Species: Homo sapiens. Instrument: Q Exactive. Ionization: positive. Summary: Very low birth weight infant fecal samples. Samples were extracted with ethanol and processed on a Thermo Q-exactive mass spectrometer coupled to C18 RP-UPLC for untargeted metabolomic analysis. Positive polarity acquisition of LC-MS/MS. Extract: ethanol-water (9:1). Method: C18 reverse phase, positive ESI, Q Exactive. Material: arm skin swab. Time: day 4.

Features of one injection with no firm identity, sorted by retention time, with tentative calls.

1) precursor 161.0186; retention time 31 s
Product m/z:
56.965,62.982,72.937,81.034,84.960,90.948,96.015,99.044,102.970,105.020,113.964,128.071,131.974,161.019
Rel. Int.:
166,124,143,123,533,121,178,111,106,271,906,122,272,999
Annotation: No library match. Formula: undetermined.

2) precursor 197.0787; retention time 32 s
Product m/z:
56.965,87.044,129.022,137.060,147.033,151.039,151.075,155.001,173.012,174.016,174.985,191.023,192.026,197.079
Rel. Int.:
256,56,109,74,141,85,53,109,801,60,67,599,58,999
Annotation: Tentative composition C8H14NaO4+. This scan alone may not settle the call. Much of the strong signal is not assigned to this ion.

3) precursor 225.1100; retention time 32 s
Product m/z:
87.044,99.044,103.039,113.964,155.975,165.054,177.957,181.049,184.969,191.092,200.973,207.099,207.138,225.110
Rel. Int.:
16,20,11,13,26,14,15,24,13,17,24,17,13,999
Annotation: Likely formula C10H18O4 ([M+Na]+, ion C10H18NaO4+).

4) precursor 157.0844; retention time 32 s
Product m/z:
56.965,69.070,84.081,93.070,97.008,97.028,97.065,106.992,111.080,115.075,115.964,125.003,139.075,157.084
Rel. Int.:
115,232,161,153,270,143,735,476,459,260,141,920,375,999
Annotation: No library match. Formula: undetermined. Low-mass fragments fit 93.070 C7H9+, 84.081 C5H10N+, 69.070 C5H9+. Possible markers: 84.081 (lysine or pipecolate immonium).

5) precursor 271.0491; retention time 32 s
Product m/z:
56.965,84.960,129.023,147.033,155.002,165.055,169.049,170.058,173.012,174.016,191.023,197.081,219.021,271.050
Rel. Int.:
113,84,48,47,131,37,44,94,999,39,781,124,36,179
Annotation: Likely metal adduct ion.

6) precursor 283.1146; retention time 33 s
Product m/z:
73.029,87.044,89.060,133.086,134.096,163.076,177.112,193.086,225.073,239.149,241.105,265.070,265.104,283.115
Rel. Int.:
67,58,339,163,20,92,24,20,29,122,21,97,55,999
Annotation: Tentative composition C12H20NaO6+.
Peak assignments: 283.115: C12H20NaO6+ (precursor); 265.104: C12H18NaO5+ (loss of H2O); 241.105: C10H18NaO5+ (loss of C2H2O); 225.073: C9H14NaO5+ (loss of C3H6O); 193.086: C11H13O3+ (loss of CH7NaO3); 177.112: C8H17O4+; 163.076: C10H11O2+; 133.086: C6H13O3+; 89.060: C4H9O2+; 87.044: C4H7O2+; 73.029: C3H5O2+

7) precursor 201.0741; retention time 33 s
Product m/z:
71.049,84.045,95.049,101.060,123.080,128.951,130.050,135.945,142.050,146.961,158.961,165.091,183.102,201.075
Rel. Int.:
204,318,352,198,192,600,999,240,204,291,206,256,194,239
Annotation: Tentative composition C7H14NaO5+. This spectrum alone may not be enough to confirm it. Much of the strong signal is not assigned to this ion.

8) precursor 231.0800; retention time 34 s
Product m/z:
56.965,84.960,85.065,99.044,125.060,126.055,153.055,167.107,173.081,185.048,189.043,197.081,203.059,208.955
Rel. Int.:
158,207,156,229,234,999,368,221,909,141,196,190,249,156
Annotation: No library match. Formula: undetermined.
